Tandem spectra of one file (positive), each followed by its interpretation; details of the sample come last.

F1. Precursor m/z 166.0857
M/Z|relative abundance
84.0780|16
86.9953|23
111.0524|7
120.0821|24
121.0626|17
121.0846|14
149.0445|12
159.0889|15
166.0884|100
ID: Ion formula probably C9H12NO2+. Retention 0.8 min.

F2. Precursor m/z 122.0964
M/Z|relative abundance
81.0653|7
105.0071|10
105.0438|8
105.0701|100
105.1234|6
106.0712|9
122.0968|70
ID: Composition C8H12N+; not identified further. This scan alone may not settle the call. Retention 0.8 min.
Assigned peaks: 105.0701 C8H9+ (NH3 lost); 122.0968 C8H12N+ precursor

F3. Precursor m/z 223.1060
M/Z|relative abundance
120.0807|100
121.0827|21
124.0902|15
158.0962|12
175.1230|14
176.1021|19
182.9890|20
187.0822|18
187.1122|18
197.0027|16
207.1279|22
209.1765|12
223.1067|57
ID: Ion formula probably C11H15N2O3+. This scan alone may not settle the call. Retention 0.9 min.

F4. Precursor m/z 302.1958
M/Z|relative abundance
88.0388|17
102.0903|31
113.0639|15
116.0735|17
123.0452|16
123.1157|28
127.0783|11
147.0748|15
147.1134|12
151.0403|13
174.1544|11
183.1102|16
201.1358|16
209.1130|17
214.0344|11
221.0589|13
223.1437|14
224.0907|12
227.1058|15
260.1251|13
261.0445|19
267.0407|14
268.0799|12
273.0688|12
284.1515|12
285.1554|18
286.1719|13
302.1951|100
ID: Small ions: 88.0388 C3H6NO2+. No formula scored well. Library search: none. Retention 0.9 min.

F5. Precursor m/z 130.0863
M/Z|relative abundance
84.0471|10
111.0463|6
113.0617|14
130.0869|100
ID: Composition C6H12NO2+; not identified further. This scan alone may not settle the call. Retention 0.9 min.

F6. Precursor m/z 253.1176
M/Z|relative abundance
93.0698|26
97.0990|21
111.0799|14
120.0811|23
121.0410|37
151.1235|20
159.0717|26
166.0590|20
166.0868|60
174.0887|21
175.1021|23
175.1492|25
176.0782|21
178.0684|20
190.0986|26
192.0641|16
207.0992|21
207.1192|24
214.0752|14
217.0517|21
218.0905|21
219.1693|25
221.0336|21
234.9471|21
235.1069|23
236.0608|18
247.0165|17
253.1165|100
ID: Neutral losses: H2O to 235.1069. Tentative formulas, best first: C12H17N2O4+ 0.44. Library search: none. Retention 0.9 min.

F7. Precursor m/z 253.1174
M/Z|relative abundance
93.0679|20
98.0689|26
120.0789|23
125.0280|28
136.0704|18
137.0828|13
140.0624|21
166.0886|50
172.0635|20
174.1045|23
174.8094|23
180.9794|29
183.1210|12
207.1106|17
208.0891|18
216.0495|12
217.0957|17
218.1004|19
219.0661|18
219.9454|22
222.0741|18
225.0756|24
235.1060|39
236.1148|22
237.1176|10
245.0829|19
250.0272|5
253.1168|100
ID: Neutral losses: H2O to 235.1060, CH5N to 222.0741, 2 H2O to 217.0957, CH2O2 to 207.1106. No formula scored well. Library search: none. Retention 1.0 min.

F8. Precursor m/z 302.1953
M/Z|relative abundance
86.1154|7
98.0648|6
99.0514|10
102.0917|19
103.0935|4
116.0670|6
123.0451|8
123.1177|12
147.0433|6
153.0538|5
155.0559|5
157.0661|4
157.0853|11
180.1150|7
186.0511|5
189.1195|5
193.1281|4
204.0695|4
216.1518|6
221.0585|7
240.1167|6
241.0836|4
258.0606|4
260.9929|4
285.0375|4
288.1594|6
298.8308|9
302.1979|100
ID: Small ions: 123.1177 C9H15+. Tentative formulas, best first: C15H28NO5+ 0.27. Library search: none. Retention 1.0 min.

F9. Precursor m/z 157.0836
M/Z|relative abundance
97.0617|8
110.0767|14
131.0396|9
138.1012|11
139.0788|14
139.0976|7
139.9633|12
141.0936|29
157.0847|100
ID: Ion formula probably C6H14NaO3+. This scan alone may not settle the call. Retention 1.0 min.

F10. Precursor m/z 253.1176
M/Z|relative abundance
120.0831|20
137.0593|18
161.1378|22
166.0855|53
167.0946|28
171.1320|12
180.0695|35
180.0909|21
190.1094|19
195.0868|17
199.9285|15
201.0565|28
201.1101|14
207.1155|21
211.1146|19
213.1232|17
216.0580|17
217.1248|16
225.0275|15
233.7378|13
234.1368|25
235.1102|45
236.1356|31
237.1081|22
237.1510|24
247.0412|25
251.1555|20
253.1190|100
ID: Ion formula probably C12H17N2O4+. Retention 1.0 min.

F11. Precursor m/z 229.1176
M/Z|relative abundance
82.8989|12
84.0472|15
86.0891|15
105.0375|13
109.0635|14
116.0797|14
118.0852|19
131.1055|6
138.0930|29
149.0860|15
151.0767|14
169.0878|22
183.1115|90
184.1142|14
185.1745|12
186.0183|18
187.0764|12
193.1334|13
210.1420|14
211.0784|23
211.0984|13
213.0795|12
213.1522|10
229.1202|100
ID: Composition C10H17N2O4+; not identified further. This scan alone may not settle the call. Retention 1.1 min.

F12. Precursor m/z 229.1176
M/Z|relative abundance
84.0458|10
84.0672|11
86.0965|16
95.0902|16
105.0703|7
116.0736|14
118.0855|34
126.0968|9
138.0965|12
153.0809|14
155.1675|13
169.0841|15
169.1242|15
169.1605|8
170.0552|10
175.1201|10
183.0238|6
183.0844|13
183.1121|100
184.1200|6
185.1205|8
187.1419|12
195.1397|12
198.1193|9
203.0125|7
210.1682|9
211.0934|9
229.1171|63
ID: [M+H]+ of C10H16N2O4; a weak lead is Pyroglutamylvaline, CC(C)C(NC(=O)C1CCC(=O)N1)C(=O)O or something close to it. Class: Carboxylic acids and derivatives. Retention 1.1 min.
Assigned peaks: 84.0458 C4H6NO+ (C6H11NO3 lost); 86.0965 C5H12N+ (C5H5NO4 lost); 105.0703 C8H9+ (C2H8N2O4 lost); 118.0855 C5H12NO2+ (C5H5NO2 lost); 169.0841 C9H13O3+ (CH4N2O lost); 183.1121 C9H15N2O2+ (CH2O2 lost); 229.1171 C10H17N2O4+ precursor
Possible structures for C10H16N2O4 [M+H]+ (probability): 0.54 Pyroglutamylvaline, CC(C)C(NC(=O)C1CCC(=O)N1)C(=O)O; 0.46 none of these

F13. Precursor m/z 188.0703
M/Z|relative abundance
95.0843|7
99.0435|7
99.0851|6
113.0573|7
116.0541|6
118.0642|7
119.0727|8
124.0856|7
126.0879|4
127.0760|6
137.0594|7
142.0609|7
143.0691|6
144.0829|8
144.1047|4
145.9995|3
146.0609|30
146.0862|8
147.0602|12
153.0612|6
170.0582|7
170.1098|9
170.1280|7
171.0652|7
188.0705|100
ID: Composition C11H10NO2+; not identified further. Retention 1.1 min.

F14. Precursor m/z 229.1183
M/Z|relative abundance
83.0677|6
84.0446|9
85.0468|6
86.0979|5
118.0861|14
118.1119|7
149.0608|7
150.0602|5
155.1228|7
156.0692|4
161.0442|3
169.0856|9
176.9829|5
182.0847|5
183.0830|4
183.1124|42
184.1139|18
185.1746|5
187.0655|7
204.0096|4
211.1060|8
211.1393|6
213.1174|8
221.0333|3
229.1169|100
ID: Ion C10H17N2O4+, likely [M+H]+ of C10H16N2O4; structure open. Retention 1.1 min.
Assigned peaks: 84.0446 C4H6NO+ (C6H11NO3 lost); 86.0979 C5H12N+ (C5H5NO4 lost); 118.0861 C5H12NO2+ (C5H5NO2 lost); 149.0608 C9H9O2+ (CH8N2O2 lost); 169.0856 C9H13O3+ (CH4N2O lost); 183.1124 C9H15N2O2+ (CH2O2 lost); 211.1060 C10H15N2O3+ (H2O lost); 229.1169 C10H17N2O4+ precursor
Possible structures for C10H16N2O4 [M+H]+ (probability): 0.43 Pyroglutamylvaline, CC(C)C(NC(=O)C1CCC(=O)N1)C(=O)O; 0.57 none of these

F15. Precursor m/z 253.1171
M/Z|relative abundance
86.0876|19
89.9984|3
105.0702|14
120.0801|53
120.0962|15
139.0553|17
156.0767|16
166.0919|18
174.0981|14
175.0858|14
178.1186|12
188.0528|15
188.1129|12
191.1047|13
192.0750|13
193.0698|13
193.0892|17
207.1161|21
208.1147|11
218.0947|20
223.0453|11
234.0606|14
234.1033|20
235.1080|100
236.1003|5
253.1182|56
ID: Neutral losses: H2O to 235.1080. Tentative formulas, best first: C12H17N2O4+ 0.81. The first would be C12H16N2O4 as [M+H]+. If C12H17N2O4+: fragment formulas: 235.1080 C12H15N2O3+, 175.0858 C10H11N2O+, 139.0553 C11H7+, 120.0801 C8H10N+, 105.0702 C8H9+. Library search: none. Retention 1.1 min.

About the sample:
Source: Homo sapiens
MS platform: maXis
Study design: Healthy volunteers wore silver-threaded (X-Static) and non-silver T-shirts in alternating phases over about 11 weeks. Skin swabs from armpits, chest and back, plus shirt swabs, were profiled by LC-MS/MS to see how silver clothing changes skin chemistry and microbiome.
Material: skin swab, upper back
Clinical group: healthy
Method: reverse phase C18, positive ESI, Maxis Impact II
Time: Week 9
Data set: Lululemon clothes study
Accession: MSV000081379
